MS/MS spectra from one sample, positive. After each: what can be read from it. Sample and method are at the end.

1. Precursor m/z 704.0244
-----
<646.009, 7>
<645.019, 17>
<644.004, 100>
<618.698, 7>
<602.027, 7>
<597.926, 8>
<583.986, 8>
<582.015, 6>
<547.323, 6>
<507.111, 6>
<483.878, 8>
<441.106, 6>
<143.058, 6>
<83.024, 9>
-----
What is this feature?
Neutral losses: C2H4O2 to 644.004. Small ions: 83.024 C3H3N2O+. No formula scored well. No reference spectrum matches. Elutes at 1.6 min.

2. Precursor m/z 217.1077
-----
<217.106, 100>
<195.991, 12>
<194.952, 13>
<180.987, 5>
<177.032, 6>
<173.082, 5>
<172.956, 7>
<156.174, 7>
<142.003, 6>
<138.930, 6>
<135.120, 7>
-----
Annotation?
Tentative composition C10H17O5+. This scan alone may not settle the call. Elutes at 2.2 min.

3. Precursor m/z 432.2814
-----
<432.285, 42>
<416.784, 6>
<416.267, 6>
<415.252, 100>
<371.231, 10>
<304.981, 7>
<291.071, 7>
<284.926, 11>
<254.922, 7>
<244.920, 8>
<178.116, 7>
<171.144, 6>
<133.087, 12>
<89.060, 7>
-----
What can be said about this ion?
Tentative composition C18H42NO10+. This spectrum alone may not be enough to confirm it. Confidence 0.59. Elutes at 2.6 min.
Possible structures for C18H38O10 [M+NH4]+ (probability): 0.41 Nonaethylene glycol, OCCOCCOCCOCCOCCOCCOCCOCCOCCO; 0.59 something else
Peak formulas, by exact mass: 415.252 C18H39O10+; 89.060 C4H9O2+

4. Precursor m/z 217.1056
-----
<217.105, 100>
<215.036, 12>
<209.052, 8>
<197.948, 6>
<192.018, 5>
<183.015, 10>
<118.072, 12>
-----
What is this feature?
Tentative composition C10H17O5+. This scan alone may not settle the call. Elutes at 2.9 min.

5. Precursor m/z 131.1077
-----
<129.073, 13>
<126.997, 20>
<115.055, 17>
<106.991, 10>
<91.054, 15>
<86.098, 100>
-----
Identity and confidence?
No formula scored well. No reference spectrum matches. Elutes at 3.2 min.

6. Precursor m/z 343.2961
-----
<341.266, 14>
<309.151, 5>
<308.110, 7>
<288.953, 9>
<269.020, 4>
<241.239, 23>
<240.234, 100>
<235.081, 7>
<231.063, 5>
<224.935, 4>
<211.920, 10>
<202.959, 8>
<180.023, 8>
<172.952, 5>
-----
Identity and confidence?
Ion formula C19H39N2O3+; adduct and structure open. Elutes at 4.6 min.

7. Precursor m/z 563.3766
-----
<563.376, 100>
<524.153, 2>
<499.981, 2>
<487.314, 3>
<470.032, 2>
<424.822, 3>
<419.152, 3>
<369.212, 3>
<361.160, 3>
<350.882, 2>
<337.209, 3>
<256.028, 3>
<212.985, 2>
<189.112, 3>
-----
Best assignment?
Ion formula C27H56NaO10+; adduct and structure open. Another ion of the same compound would help confirm this. Elutes at 4.7 min.

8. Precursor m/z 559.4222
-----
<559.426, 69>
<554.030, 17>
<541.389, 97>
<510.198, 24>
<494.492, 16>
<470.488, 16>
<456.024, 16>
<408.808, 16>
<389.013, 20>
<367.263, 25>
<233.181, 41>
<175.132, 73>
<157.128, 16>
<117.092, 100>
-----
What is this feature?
Small ions: 117.092 C6H13O2+. No formula scored well. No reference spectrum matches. Elutes at 4.7 min.

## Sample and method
Mass spectrometer: maXis
Study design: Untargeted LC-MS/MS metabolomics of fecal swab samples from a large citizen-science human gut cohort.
Run type: blank
Title: AmericanGut3K dataset
